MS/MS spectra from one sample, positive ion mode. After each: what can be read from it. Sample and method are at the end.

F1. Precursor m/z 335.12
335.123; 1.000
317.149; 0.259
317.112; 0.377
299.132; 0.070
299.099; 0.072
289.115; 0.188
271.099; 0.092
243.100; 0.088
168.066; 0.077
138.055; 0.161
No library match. Formula: undetermined. Fragments with one fitting formula: 168.066 C8H10NO3+, 138.055 C7H8NO2+. Retention 2.6 min.

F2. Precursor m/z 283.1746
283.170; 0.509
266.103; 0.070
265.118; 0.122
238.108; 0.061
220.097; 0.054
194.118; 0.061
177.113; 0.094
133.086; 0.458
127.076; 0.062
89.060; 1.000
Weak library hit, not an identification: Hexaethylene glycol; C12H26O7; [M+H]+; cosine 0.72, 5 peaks. Formula: undetermined. Fragments with one fitting formula: 127.076 C7H11O2+, 89.060 C4H9O2+. Retention 2.8 min.

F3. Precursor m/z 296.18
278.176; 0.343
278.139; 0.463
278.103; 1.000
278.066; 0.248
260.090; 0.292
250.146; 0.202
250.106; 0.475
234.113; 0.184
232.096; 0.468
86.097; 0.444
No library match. Formula: undetermined. Fragments with one fitting formula: 86.097 C5H12N+. Retention 2.7 min.

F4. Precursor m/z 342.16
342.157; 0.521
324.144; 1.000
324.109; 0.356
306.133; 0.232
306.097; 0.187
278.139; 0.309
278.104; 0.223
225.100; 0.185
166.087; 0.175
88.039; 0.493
Reads as metal adduct ion. Estimated probability 0.53. Retention 2.6 min.

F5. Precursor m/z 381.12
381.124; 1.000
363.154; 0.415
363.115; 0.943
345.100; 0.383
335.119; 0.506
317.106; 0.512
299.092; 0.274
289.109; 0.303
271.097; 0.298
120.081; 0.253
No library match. Formula: undetermined. Fragments with one fitting formula: 120.081 C8H10N+. Retention 2.6 min.

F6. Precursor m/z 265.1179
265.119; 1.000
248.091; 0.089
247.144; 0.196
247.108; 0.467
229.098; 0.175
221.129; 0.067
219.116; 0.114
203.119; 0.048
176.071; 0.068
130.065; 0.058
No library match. Formula: undetermined. Fragments with one fitting formula: 130.065 C9H8N+. Retention 2.7 min.

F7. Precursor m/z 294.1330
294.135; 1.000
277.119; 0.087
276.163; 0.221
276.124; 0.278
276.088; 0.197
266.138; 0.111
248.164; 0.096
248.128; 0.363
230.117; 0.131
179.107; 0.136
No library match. Formula: undetermined. Retention 2.7 min.

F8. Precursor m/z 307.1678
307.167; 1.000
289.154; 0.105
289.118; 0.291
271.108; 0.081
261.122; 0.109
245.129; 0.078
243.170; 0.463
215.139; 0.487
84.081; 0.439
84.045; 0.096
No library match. Formula: undetermined. Fragments with one fitting formula: 84.081 C5H10N+, 84.045 C4H6NO+. Retention 2.6 min.

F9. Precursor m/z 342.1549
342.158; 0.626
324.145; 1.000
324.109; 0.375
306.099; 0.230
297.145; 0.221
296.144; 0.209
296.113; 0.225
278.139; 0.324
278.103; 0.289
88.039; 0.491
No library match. Formula: undetermined. Fragments with one fitting formula: 88.039 C3H6NO2+. Retention 2.8 min.

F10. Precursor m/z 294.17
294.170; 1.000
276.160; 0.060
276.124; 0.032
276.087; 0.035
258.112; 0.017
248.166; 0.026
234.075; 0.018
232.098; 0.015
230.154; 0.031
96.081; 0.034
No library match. Formula: undetermined. Fragments with one fitting formula: 96.081 C6H10N+. Retention 2.8 min.

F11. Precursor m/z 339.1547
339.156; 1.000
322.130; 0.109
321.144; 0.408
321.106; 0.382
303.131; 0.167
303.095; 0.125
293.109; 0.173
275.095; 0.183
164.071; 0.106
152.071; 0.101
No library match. Formula: undetermined. Fragments with one fitting formula: 152.071 C8H10NO2+. Retention 2.6 min.

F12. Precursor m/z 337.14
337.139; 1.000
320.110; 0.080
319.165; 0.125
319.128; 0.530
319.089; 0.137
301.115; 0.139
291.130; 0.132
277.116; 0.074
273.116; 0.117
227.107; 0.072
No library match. Formula: undetermined. Retention 2.8 min.

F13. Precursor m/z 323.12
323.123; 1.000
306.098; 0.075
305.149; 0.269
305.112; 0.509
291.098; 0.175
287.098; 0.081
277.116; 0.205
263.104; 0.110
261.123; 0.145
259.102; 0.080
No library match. Formula: undetermined. Retention 2.7 min.

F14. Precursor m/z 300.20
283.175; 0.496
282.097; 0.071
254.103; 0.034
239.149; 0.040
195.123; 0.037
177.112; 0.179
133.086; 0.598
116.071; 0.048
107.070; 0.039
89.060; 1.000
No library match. Formula: undetermined. Fragments with one fitting formula: 89.060 C4H9O2+. Retention 2.8 min.

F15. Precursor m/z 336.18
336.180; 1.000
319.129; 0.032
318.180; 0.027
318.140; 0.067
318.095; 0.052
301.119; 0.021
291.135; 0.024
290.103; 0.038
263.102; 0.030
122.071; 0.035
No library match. Formula: undetermined. Fragments with one fitting formula: 122.071 C6H8N3+. Retention 2.8 min.

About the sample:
Source given for the study: environmental samples
Mass spectrometer: Q Exactive
Run details: extract: PPL solid-phase extraction, methanol elution; latitude and longitude as deposited: 34.85 N, 121.44 W; method: C18 reverse phase, positive ESI, Q Exactive; material: seawater dissolved organic matter
Dataset: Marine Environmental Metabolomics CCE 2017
